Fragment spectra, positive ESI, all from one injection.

Spectrum(spectrum="F1", precursor=306.1630, peakList={102.0547: (263, "C4H8NO2+"), 132.1014: (568, "C6H14NO2+"), 147.0761: (314, "C5H11N2O3+"), 175.0711: (1000, "C6H11N2O4+"), 176.0750: 146, 219.1323: (628, "C9H19N2O4+ (C3H5NO2 lost)"), 270.1428: (217, "C12H20N3O4+ (2 H2O lost)"), 278.0981: 134, 288.1566: (323, "C12H22N3O5+ (H2O lost)"), 306.1672: (625, "precursor")})
ID: Tentative composition C12H24N3O6+. A better scan would help confirm this. tR 0.8 min.
Possible structures for C12H23N3O6 [M+H]+ (probability): Leu-Ser-Ser, CC(C)CC(N)C(=O)NC(CO)C(=O)NC(CO)C(=O)O: 0.11; Ser-Ser-Ile, CCC(C)C(NC(=O)C(CO)NC(=O)C(N)CO)C(=O)O: 0.09; Ser-Ser-Leu, CC(C)CC(NC(=O)C(CO)NC(=O)C(N)CO)C(=O)O: 0.09; none of these: 0.71

Spectrum(spectrum="F2", precursor=306.1634, peakList={102.0567: (187, "C4H8NO2+"), 129.0654: (181, "C5H9N2O2+"), 132.1007: (671, "C6H14NO2+"), 147.0763: (432, "C5H11N2O3+"), 175.0705: (1000, "C6H11N2O4+"), 201.1225: (168, "C9H17N2O3+"), 219.1326: (648, "C9H19N2O4+ (C3H5NO2 lost)"), 270.1550: 155, 288.1542: (277, "C12H22N3O5+ (H2O lost)"), 306.1642: (807, "precursor")})
ID: Tentative composition C12H24N3O6+. A better scan would help confirm this. tR 0.8 min.
Possible structures for C12H23N3O6 [M+H]+ (probability): Leu-Ser-Ser, CC(C)CC(N)C(=O)NC(CO)C(=O)NC(CO)C(=O)O: 0.11; Ser-Ser-Ile, CCC(C)C(NC(=O)C(CO)NC(=O)C(N)CO)C(=O)O: 0.09; Ser-Ser-Leu, CC(C)CC(NC(=O)C(CO)NC(=O)C(N)CO)C(=O)O: 0.09; none of these: 0.71

Spectrum(spectrum="F3", precursor=306.1635, peakList={102.0546: (300, "C4H8NO2+"), 129.0641: (202, "C5H9N2O2+"), 132.1005: (644, "C6H14NO2+"), 147.0767: (376, "C5H11N2O3+"), 172.0984: (219, "C8H14NO3+"), 175.0713: (1000, "C6H11N2O4+"), 219.1341: (478, "C9H19N2O4+ (C3H5NO2 lost)"), 270.1498: 263, 288.1576: (283, "C12H22N3O5+ (H2O lost)"), 306.1634: (846, "precursor")})
ID: Tentative composition C12H24N3O6+. A better scan would help confirm this. tR 0.8 min.
Possible structures for C12H23N3O6 [M+H]+ (probability): Leu-Ser-Ser, CC(C)CC(N)C(=O)NC(CO)C(=O)NC(CO)C(=O)O: 0.11; Ser-Ser-Ile, CCC(C)C(NC(=O)C(CO)NC(=O)C(N)CO)C(=O)O: 0.09; Ser-Ser-Leu, CC(C)CC(NC(=O)C(CO)NC(=O)C(N)CO)C(=O)O: 0.09; none of these: 0.71

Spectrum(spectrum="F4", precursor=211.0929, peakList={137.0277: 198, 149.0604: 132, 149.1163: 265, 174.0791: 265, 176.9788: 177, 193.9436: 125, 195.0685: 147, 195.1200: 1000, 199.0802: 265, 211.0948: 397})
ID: Tentative composition C9H16NaO4+. Another ion of the same compound would help confirm this. Much of the strong signal is not assigned to this ion. tR 0.8 min.

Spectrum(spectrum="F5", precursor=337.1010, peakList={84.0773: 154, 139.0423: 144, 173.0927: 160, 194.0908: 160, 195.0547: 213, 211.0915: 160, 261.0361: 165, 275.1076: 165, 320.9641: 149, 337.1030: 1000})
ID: Tentative composition C18H18NaO5+. Another ion of the same compound would help confirm this. tR 0.9 min.

Spectrum(spectrum="F6", precursor=199.0930, peakList={84.0845: 265, 95.0872: (231, "C7H11+"), 97.0998: (171, "C7H13+"), 99.0801: (145, "C6H11O+"), 129.9939: 197, 173.0899: 128, 181.0848: (410, "C8H14NaO3+ (H2O lost)"), 181.1256: 188, 183.0599: 171, 199.0939: (1000, "precursor")})
ID: Likely formula C8H16O4 ([M+Na]+, ion C8H16NaO4+). Another ion of the same compound would help confirm this. tR 1.0 min.

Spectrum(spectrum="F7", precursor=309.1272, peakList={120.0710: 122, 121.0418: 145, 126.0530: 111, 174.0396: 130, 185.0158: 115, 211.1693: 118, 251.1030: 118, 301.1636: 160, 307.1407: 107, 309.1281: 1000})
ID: Tentative composition C14H22NaO6+. Another ion of the same compound would help confirm this. tR 1.1 min.

Spectrum(spectrum="F8", precursor=205.0953, peakList={146.0603: (207, "C9H8NO+ (C2H5NO lost)"), 159.0941: 72, 160.0753: (70, "C10H10NO+ (CH3NO lost)"), 171.0625: 64, 186.0057: 62, 188.0699: (1000, "C11H10NO2+ (NH3 lost)"), 188.1040: 62, 188.1411: 105, 189.0740: 194, 205.0961: (357, "precursor")})
ID: Likely Tryptophan, NC(Cc1c[nH]c2ccccc12)C(=O)O (C11H12N2O2, [M+H]+). A better scan would help confirm this. tR 1.1 min.
Possible structures for C11H12N2O2 [M+H]+ (probability): Tryptophan, NC(Cc1c[nH]c2ccccc12)C(=O)O: 0.79; none of these: 0.21

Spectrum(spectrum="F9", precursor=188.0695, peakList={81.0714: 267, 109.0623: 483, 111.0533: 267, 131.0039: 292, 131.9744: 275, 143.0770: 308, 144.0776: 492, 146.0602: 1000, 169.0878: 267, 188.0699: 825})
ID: Tentative composition C11H10NO2+. Much of the strong signal is not assigned to this ion. tR 1.1 min.

Spectrum(spectrum="F10", precursor=199.0925, peakList={95.0541: 139, 111.0366: 219, 111.0786: (192, "C5H12NaO+ (C3H4O3 lost)"), 125.0956: 271, 126.9983: 146, 139.0374: (258, "C5H8NaO3+ (C3H8O lost)"), 139.0726: (205, "C6H12NaO2+ (C2H4O2 lost)"), 141.9573: 199, 181.0847: (199, "C8H14NaO3+ (H2O lost)"), 199.0944: (1000, "precursor")})
ID: Tentative composition C8H16NaO4+. Another ion of the same compound would help confirm this. tR 1.1 min.

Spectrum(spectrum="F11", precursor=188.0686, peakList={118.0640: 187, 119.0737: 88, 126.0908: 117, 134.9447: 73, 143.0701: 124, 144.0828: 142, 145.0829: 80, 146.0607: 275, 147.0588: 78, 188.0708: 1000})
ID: Tentative composition C11H10NO2+. tR 1.1 min.

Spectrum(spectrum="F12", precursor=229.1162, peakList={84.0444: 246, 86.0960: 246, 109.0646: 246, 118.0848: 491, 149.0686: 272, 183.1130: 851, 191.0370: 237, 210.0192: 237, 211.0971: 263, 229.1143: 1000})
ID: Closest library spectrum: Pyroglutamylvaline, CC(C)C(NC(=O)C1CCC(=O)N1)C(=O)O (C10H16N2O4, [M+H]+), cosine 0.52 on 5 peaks; too weak to name it. Ranked ion formulas (unconfirmed): C10H17N2O4+ (51% of fragment height). Neutral losses: CH2O2 to 183.1130. Fragments with one fitting formula: 118.0848 C5H12NO2+, 86.0960 C5H12N+. Commonly read as 86.0960 (leucine or isoleucine immonium), though other structures fit. tR 1.2 min.

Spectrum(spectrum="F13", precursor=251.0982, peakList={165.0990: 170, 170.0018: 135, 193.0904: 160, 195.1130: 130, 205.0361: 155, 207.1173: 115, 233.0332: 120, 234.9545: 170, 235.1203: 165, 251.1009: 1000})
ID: Tentative composition C10H16N2NaO4+. Another ion of the same compound would help confirm this. tR 1.2 min.

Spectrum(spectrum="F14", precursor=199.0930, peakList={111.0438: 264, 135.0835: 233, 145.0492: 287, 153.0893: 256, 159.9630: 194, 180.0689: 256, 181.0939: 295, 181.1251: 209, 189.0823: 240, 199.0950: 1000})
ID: Tentative composition C8H16NaO4+. Another ion of the same compound would help confirm this. tR 1.2 min.

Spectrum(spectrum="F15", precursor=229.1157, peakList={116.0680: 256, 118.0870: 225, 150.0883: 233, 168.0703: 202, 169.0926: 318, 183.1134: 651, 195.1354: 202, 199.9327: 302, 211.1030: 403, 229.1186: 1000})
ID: Composition C10H17N2O4+; not identified further. A better scan would help confirm this. tR 1.2 min.

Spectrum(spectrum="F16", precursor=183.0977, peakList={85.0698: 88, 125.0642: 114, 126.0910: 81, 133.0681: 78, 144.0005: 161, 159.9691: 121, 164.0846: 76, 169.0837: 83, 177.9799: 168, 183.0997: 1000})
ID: Likely inorganic or metal-containing ion. A better scan would help confirm this. tR 1.2 min.

Spectrum(spectrum="F17", precursor=143.1054, peakList={85.0697: 276, 97.0997: (200, "C7H13+ (CH2O2 lost)"), 107.0896: 200, 125.0220: 193, 125.0954: (1000, "C8H13O+ (H2O lost)"), 127.0004: 152, 143.1080: (958, "precursor")})
ID: Likely formula C8H14O2 ([M+H]+, ion C8H15O2+). A better scan would help confirm this. tR 1.3 min.
Possible structures for C8H14O2 [M+H]+ (probability): gamma-Octanolactone, CCCCC1CCC(=O)O1: 0.11; 4,6-dimethyloxepan-2-one, CC1COC(=O)CC(C)C1: 0.04; 2,2,5,5-tetramethyloxolan-3-one, CC1(C)CC(=O)C(C)(C)O1: 0.03; 4-hydroxy-6-methylhept-3-en-2-one, CC(=O)C=C(O)CC(C)C: 0.03; none of these: 0.79

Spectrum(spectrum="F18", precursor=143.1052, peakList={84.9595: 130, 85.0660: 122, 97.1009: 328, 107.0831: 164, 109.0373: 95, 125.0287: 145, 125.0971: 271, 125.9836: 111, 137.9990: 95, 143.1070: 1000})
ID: Likely formula C8H14O2 ([M+H]+, ion C8H15O2+). tR 1.3 min.

Spectrum(spectrum="F19", precursor=143.1054, peakList={79.0544: (38, "C6H7+ (C2H8O2 lost)"), 83.0459: 87, 83.0903: 87, 84.9449: 90, 85.0624: 66, 97.1012: (251, "C7H13+ (CH2O2 lost)"), 106.9967: 95, 107.0879: 95, 125.0964: (451, "C8H13O+ (H2O lost)"), 143.1057: (1000, "precursor")})
ID: Likely formula C8H14O2 ([M+H]+, ion C8H15O2+). A better scan would help confirm this. tR 1.3 min.

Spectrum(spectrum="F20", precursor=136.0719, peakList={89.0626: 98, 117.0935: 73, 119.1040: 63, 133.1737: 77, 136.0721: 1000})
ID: Tentative composition C3H10N3O3+. A better scan would help confirm this. tR 1.3 min.

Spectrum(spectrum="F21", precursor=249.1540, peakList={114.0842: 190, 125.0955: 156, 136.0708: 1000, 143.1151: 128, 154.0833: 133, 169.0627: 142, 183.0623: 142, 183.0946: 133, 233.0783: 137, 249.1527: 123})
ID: Composition C12H22N2NaO2+; not identified further. A better scan would help confirm this. Much of the strong signal is not assigned to this ion. tR 1.4 min.

Spectrum(spectrum="F22", precursor=229.1163, peakList={115.0917: 230, 118.0864: (373, "C5H12NO2+"), 155.1137: 255, 163.0961: (236, "C7H15O4+ (C3H2N2 lost)"), 169.0848: (373, "C9H13O3+ (CH4N2O lost)"), 169.1302: 199, 175.1209: 205, 183.1144: (1000, "C9H15N2O2+ (CH2O2 lost)"), 217.0690: 211, 229.1187: (833, "precursor")})
ID: Likely formula C10H16N2O4 ([M+H]+, ion C10H17N2O4+). Class: Carboxylic acids and derivatives. A better scan would help confirm this. tR 1.4 min.

Spectrum(spectrum="F23", precursor=143.1056, peakList={81.0696: (35, "C6H9+ (C2H6O2 lost)"), 83.0855: (54, "C6H11+ (C2H4O2 lost)"), 85.0652: (143, "C5H9O+ (C3H6O lost)"), 97.0702: 40, 97.1019: (139, "C7H13+ (CH2O2 lost)"), 107.0857: (224, "C8H11+ (2 H2O lost)"), 125.0962: (725, "C8H13O+ (H2O lost)"), 126.0986: 43, 127.0026: 40, 143.1075: (1000, "precursor")})
ID: Composition C8H15O2+; not identified further. A better scan would help confirm this. tR 1.5 min.

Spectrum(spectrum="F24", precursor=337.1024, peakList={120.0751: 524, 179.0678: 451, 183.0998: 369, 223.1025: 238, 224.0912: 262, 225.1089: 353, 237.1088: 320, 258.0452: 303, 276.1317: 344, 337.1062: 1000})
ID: Composition C18H18NaO5+; not identified further. Another ion of the same compound would help confirm this. Much of the strong signal is not assigned to this ion. tR 1.5 min.

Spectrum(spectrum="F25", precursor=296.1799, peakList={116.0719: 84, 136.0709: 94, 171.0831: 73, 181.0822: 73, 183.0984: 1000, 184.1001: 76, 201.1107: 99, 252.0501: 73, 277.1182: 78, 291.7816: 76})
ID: Fragments with one fitting formula: 116.0719 C5H10NO2+. tR 1.5 min.

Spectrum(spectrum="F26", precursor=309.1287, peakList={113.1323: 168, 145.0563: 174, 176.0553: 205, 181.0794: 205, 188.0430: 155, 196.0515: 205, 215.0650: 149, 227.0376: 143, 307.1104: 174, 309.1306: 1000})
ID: Tentative composition C14H22NaO6+. Another ion of the same compound would help confirm this. tR 1.6 min.

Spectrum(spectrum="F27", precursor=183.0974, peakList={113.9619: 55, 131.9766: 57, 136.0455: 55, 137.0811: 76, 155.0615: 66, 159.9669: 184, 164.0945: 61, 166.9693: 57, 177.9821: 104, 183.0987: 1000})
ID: Tentative composition C6H11N6O+. A better scan would help confirm this. tR 1.6 min.

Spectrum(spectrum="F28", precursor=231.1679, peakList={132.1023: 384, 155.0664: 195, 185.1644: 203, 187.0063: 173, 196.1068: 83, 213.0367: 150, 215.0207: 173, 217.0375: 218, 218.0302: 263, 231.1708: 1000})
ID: Tentative composition C11H23N2O3+. A better scan would help confirm this. tR 1.6 min.

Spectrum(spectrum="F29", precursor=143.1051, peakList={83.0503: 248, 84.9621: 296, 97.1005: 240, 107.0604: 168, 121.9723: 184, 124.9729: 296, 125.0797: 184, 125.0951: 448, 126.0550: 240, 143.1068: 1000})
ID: Tentative composition C8H15O2+. tR 1.7 min.

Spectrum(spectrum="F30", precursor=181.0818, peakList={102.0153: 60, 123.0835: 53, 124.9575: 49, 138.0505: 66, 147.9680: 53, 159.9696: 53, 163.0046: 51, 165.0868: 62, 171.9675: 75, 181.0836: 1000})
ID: Tentative composition C8H14NaO3+. Another ion of the same compound would help confirm this. tR 1.7 min.

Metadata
Species: Homo sapiens
Instrument: maXis
Clinical group: healthy
Method: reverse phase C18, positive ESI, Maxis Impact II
Material: skin swab, lower back
Time: Week 4
Title: Lululemon clothes study
